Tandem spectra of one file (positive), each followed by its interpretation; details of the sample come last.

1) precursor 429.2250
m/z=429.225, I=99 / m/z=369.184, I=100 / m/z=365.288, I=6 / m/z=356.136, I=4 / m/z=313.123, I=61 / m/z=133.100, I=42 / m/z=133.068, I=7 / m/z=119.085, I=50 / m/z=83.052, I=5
Tentative composition C25H33O6+. A better scan would help confirm this. RT 49 s.

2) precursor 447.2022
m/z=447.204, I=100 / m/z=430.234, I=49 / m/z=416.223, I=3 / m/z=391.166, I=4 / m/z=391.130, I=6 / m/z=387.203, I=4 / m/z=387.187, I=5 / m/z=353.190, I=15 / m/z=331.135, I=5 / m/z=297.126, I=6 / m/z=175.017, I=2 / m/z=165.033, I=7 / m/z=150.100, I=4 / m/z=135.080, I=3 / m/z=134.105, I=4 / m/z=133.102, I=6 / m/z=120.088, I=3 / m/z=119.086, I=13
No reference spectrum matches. No confident formula. Low-mass fragments fit 133.102 C10H13+, 119.086 C9H11+. RT 49 s.

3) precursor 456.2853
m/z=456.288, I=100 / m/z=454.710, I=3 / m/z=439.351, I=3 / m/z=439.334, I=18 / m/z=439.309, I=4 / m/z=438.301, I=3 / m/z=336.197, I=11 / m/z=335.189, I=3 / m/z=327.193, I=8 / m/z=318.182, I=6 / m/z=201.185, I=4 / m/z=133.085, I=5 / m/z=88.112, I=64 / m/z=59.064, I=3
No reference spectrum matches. Tentative formulas, best first: C26H38N3O4+ (52% of fragment height). Low-mass fragments fit 88.112 C5H14N+. RT 49 s.

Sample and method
Source: Rattus norvegicus
Sample metadata: method: reversed phase LC-QTOF; time: 52 weeks of diet; genotype: low capacity runner; treatment: ad libitum feeding; feeding state: Fast; material: plasma
Project: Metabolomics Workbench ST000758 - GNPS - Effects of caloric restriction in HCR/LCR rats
